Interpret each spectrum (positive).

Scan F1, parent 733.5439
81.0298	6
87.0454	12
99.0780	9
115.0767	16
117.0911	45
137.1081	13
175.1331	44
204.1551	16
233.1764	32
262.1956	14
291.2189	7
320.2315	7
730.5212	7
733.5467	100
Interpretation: Low-mass fragments fit 137.1081 C8H13N2+, 117.0911 C6H13O2+. Elutes at 8.4 min.

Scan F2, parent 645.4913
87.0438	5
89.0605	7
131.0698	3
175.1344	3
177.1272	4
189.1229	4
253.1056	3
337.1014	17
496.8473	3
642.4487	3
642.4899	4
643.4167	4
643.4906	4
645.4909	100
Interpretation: Low-mass fragments fit 89.0605 C4H9O2+, 87.0438 C4H7O2+. Possible markers: 89.0605 (polyethylene glycol unit). Elutes at 8.4 min.

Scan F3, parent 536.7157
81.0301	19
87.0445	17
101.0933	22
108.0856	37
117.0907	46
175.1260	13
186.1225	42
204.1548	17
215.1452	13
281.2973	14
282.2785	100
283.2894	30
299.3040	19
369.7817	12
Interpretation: Low-mass fragments fit 87.0445 C4H7O2+. Elutes at 8.8 min.

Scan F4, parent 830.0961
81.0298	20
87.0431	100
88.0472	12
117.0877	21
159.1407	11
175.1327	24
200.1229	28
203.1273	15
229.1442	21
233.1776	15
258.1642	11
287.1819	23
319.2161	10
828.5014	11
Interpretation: Low-mass fragments fit 87.0431 C4H7O2+. Elutes at 9.2 min.

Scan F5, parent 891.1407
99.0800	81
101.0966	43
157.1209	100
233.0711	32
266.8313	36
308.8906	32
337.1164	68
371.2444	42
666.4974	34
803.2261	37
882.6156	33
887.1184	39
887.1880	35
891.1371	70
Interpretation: Low-mass fragments fit 101.0966 C6H13O+. Elutes at 10.1 min.

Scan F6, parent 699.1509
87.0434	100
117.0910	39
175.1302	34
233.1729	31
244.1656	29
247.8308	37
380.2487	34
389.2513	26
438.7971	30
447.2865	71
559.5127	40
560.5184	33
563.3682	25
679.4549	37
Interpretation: Low-mass fragments fit 87.0434 C4H7O2+. Elutes at 10.5 min.

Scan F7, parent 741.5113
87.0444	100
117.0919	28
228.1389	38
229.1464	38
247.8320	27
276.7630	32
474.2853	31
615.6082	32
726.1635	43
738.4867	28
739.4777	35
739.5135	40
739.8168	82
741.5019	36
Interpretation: Low-mass fragments fit 117.0919 C6H13O2+, 87.0444 C4H7O2+. Elutes at 10.9 min.

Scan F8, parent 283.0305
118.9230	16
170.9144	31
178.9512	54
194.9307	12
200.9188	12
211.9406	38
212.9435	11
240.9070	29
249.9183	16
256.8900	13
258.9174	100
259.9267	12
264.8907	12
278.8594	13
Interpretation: Likely inorganic or metal-containing ion. Elutes at 11.2 min.

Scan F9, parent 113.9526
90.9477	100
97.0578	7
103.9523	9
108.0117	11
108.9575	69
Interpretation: Likely inorganic or metal-containing ion. Elutes at 12.2 min.

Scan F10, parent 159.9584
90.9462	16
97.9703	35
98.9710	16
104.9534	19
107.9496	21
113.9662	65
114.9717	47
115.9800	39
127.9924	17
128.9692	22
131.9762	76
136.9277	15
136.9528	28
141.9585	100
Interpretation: Likely inorganic or metal-containing ion. Elutes at 12.3 min.

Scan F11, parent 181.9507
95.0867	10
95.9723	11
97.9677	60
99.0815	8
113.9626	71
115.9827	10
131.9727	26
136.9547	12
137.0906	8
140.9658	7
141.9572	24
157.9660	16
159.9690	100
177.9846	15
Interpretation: Likely inorganic or metal-containing ion. Elutes at 12.4 min.

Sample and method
Source: Homo sapiens
MS platform: maXis
Material: feces
Data set: Danone fermentation study
Accession: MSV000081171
